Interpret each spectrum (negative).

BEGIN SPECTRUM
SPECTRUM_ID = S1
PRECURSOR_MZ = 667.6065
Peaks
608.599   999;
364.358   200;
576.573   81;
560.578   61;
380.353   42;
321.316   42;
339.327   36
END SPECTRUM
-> Tentatively the lipid Cer 39:1;O2 (C39H77NO3, [M+CH3COO]-). What was isolated is the M+1 isotope of that ion. Elutes at 1091 s. Energy setting: 30.

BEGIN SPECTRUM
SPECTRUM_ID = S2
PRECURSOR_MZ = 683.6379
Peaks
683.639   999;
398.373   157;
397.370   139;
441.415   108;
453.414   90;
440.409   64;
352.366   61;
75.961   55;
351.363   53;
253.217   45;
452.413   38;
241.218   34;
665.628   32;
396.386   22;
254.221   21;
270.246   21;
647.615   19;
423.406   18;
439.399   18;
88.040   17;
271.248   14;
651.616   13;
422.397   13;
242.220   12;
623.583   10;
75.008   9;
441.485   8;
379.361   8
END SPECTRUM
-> Composition C42H84NO5-; not identified further. What was isolated is the M+1 isotope of that ion. Elutes at 1092 s. Energy setting: 30.

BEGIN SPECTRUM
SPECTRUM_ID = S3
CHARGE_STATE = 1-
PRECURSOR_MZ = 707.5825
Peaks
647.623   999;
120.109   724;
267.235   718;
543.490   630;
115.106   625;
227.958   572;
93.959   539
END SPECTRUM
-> Tentative composition C43H79O7-. Much of the strong signal is not assigned to this ion. Elutes at 1092 s. Energy setting: 30.

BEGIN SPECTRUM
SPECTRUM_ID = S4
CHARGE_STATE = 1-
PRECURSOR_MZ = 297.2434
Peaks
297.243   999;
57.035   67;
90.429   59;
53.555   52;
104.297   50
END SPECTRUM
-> Tentative composition C18H33O3-. A better scan would help confirm this. Elutes at 1092 s. Energy setting: 30.

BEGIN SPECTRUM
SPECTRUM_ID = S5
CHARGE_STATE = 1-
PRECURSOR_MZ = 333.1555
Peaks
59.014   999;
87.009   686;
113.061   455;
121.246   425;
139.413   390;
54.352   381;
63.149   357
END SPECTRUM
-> Composition C15H25O8-; not identified further. Elutes at 1092 s. Energy setting: 30.
Peak assignments: m/z 113.061 C6H9O2-; m/z 87.009 C3H3O3-; m/z 59.014 C2H3O2-

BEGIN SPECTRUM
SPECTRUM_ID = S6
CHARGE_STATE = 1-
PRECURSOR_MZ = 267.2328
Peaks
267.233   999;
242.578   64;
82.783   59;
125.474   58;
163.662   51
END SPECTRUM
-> Tentative composition C17H31O2-. A better scan would help confirm this. Elutes at 1092 s. Energy setting: 30.

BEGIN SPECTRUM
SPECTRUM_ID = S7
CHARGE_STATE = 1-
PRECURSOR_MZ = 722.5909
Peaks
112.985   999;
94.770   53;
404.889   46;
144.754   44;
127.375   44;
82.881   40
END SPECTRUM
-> Probably Cer 39:0;O2, C39H79NO3, as [M+CF3COO]-. Another ion of the same compound would help confirm this. Elutes at 1092 s. Energy setting: 30.
Peak assignments: m/z 112.985 C2F3O2-

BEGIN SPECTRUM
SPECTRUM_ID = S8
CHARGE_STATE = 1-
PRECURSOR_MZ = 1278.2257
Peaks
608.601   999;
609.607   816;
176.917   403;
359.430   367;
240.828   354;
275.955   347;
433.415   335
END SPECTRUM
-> Tentative composition C80H161N2O8-. Another ion of the same compound would help confirm this. Much of the strong signal is not assigned to this ion. Elutes at 1092 s. Energy setting: 30.

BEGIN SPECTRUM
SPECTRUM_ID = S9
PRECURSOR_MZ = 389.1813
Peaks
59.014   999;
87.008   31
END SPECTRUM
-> Tentative composition C18H29O9-. The spectrum may be mixed. Elutes at 1092 s. Energy setting: 30.
Peak assignments: m/z 59.014 C2H3O2-

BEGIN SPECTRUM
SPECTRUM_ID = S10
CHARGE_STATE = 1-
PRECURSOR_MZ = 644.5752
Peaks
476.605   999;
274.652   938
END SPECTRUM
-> Composition C39H79ClNO3-; not identified further. Another ion of the same compound would help confirm this. Much of the strong signal is not assigned to this ion. Elutes at 1092 s. Energy setting: 30.

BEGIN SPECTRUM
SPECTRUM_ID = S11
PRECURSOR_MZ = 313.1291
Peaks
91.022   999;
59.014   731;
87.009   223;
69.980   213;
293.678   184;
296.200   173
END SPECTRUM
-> Tentative composition C15H21O7-. Another ion of the same compound would help confirm this. The spectrum may be mixed. Elutes at 1092 s. Energy setting: 30.

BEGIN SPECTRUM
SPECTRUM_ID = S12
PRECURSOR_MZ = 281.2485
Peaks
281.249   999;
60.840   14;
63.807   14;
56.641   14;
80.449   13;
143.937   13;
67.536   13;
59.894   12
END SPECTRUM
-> Tentative composition C18H33O2-. A better scan would help confirm this. Elutes at 1093 s. Energy setting: 30.

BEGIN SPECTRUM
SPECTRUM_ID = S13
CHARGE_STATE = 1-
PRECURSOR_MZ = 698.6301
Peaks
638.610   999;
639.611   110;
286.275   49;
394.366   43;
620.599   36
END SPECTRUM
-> Tentatively the lipid Cer 40:0;O3 (C40H81NO4, [M+CH3COO]-). Elutes at 1093 s. Energy setting: 30.
Peak assignments: m/z 638.610 C40H80NO4- (loss of C2H4O2); m/z 286.275 C17H36NO2-

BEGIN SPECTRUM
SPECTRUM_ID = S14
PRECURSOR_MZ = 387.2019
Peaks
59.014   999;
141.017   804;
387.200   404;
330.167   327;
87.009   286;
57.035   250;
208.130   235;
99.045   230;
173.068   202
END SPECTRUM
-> Tentative composition C19H31O8-. The spectrum may be mixed. Elutes at 1093 s. Energy setting: 30.
Peak assignments: m/z 387.200 C19H31O8- (precursor); m/z 99.045 C5H7O2-; m/z 87.009 C3H3O3-; m/z 59.014 C2H3O2-; m/z 57.035 C3H5O-

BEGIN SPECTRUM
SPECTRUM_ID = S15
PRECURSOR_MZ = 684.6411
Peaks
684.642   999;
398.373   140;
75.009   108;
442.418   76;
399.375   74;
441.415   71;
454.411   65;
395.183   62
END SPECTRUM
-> Tentative composition C42H84NO5-. What was isolated is the M+2 isotope of that ion. The spectrum may be mixed. Elutes at 1093 s. Energy setting: 30.

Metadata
Sample origin: Caenorhabditis elegans
Acquired on: Thermo Orbitrap ID-X Tribrid
Preparation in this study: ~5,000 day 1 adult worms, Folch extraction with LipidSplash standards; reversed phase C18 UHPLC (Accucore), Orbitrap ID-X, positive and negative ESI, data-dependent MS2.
Sample: time: day 1 adult; genotype: wild type; medium: NGM plates with OP50, 51 mM NaCl; method: negative mode lipidomics, C18; material: whole worms (day 1 adults)
Data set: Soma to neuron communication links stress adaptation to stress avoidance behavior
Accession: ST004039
